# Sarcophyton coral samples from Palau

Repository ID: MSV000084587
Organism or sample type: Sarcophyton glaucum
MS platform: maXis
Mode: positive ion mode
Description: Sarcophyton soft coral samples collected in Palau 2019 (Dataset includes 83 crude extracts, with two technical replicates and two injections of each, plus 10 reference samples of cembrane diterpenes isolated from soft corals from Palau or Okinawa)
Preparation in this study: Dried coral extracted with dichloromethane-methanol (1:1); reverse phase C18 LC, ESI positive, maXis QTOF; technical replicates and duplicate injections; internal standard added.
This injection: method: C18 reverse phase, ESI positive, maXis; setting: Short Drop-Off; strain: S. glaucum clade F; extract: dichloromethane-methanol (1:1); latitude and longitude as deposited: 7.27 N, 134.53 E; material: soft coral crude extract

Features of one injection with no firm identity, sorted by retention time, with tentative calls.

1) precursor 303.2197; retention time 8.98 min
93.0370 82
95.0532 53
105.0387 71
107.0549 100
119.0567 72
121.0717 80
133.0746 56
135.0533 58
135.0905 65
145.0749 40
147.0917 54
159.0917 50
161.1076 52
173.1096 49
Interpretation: Small ions: 161.1076 C10H13N2+.

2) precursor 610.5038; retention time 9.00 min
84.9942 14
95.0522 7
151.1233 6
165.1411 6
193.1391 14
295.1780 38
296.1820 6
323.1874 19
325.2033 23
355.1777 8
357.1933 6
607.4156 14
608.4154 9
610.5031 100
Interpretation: Small ions: 151.1233 C9H15N2+.

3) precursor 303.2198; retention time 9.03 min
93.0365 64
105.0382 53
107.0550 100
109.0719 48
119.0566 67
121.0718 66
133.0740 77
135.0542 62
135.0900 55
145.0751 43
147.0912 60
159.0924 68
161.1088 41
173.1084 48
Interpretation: Not annotated.

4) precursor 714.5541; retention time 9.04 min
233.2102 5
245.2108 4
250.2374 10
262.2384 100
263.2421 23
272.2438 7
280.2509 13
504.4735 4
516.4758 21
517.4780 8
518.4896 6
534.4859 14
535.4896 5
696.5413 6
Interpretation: A weak lead: HexCer 34:2;O3, C40H75NO9, [M+H]+. Estimated probability 0.51.
Peak assignments: m/z 233.2102 C13H29O3+ | m/z 245.2108 C14H29O3+ | m/z 262.2384 C14H32NO3+ | m/z 516.4758 C34H62NO2+ (loss of C6H14O7) | m/z 696.5413 C40H74NO8+ (loss of H2O)

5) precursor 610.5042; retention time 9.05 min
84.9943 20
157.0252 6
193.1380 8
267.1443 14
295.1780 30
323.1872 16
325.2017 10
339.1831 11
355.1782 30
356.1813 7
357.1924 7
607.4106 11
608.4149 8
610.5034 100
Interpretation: No confident match or formula.

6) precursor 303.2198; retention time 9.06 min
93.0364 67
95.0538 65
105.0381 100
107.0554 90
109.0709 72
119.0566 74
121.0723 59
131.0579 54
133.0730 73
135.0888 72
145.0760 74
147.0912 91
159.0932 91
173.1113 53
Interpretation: Small ions: 145.0760 C9H9N2+.

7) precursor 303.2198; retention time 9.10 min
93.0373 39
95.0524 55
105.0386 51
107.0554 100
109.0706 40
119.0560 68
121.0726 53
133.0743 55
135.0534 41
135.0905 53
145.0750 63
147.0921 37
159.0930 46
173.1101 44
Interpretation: Not annotated.

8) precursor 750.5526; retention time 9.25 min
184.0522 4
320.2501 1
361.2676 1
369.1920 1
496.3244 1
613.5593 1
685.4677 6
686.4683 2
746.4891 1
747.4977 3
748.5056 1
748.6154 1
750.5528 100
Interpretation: Tentative composition C41H77NNaO9+. Another ion of the same compound would help confirm this.

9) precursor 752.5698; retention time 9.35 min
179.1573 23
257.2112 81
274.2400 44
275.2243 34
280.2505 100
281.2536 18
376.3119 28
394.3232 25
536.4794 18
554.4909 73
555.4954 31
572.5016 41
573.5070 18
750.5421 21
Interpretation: Tentative composition C43H78NO9+. Another ion of the same compound would help confirm this.

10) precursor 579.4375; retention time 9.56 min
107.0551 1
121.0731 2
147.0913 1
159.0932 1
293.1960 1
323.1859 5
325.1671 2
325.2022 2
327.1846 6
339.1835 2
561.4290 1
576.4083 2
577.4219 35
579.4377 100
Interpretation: Ranked ion formulas (unconfirmed): C33H59N2O6+ (score 0.80, explains 45%). If right, neutral C33H58N2O6, [M+H]+.

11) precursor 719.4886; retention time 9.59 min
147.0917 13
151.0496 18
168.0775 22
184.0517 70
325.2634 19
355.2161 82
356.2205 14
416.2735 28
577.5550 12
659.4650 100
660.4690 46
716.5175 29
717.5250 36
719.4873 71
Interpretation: Precursor loses C2H4O2 to 659.4650.

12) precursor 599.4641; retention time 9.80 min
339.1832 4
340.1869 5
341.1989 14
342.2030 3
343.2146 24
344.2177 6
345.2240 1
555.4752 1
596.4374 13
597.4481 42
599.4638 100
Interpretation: Ranked ion formulas (unconfirmed): C33H63N2O7+ (score 0.13, explains 51%).

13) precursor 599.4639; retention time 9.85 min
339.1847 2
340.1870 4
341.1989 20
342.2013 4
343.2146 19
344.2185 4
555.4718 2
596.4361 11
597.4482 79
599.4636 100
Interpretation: Ranked ion formulas (unconfirmed): C33H63N2O7+ (score 0.45, explains 50%).

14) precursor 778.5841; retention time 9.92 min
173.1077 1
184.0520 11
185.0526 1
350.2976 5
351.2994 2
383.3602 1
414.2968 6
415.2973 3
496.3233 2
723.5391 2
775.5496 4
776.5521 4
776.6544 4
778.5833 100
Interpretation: Tentative composition C43H81NNaO9+. Another ion of the same compound would help confirm this. Estimated probability 0.69.
Peak assignments: m/z 184.0520 C12H8O2+• | m/z 350.2976 C26H38+• | m/z 414.2968 C24H41NNaO3+ | m/z 496.3233 C25H47NNaO7+ | m/z 778.5833 C43H81NNaO9+ (precursor)

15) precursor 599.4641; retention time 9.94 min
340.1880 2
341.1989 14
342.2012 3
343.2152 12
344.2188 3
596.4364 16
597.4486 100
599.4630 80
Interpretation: Ranked ion formulas (unconfirmed): C33H63N2O7+ (score 0.71, explains 55%). If right, neutral C33H62N2O7, [M+H]+.
